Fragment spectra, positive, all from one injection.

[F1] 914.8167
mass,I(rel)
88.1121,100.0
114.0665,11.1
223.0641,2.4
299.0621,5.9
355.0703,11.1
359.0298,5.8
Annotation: Tentative composition C58H108NO6+. (p = 0.66) The spectrum may be mixed. Elutes at 806 s. CE 22.5.

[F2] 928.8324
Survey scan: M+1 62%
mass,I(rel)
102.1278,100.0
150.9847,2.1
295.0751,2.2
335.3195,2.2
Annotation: Tentative composition C59H110NO6+. Likely class: Glycerolipids. (p = 0.80). Elutes at 807 s. CE 22.5.

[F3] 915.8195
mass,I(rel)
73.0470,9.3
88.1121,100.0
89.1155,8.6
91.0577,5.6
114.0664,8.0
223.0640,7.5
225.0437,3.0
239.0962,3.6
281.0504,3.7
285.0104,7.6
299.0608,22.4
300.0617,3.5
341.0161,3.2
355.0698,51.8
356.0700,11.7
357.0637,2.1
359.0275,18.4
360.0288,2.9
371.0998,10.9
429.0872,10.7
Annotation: Tentative composition C58H108NO6+. The selected precursor is its M+1 isotope peak. The spectrum may be mixed. Elutes at 807 s. CE 22.5.

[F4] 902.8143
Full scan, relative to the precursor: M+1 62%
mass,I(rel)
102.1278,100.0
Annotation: Tentative composition C57H108NO6+. (p = 0.82). Elutes at 808 s. CE 22.5.

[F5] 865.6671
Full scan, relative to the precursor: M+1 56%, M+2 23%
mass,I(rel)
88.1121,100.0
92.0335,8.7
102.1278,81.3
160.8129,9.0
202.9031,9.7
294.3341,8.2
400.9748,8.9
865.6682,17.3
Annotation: Composition C53H94KO6+; not identified further. This ion alone may not settle the call. Much of the strong signal is not assigned to this ion. Elutes at 809 s. CE 22.5.

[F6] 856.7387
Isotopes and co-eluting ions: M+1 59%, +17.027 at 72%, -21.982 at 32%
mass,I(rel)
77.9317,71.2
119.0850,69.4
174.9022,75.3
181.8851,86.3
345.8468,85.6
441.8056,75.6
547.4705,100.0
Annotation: Tentative composition C54H98NO6+. Elutes at 812 s. CE 22.5.

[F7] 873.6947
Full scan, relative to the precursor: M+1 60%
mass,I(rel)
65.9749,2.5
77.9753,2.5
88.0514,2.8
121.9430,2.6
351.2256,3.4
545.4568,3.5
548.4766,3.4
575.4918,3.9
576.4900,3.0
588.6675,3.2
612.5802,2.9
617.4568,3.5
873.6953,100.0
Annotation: Composition C55H94NaO6+; not identified further. This ion alone may not settle the call. (p = 0.98). Elutes at 813 s. CE 22.5.
Fragment ions: 873.6953: C55H94NaO6+ (precursor); 617.4568: C39H62NaO4+

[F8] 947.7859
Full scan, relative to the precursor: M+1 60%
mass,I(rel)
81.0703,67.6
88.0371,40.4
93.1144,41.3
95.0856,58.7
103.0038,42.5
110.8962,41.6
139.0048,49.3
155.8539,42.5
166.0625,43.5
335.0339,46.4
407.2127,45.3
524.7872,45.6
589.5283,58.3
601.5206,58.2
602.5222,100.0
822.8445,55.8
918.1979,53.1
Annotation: Tentative composition C61H104NO6+. The selected precursor is its M+1 isotope peak. Elutes at 815 s. CE 22.5.

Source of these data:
Species: Homo sapiens
Acquired on: Thermo Q Exactive Orbitrap
Material: HepG2 cells
Treatment: untreated control
Strain: HepG2
Time: 24 h
Method: Reversed phase; Acquity CSH C18 (100 x 2.1mm, 1.7um)
Data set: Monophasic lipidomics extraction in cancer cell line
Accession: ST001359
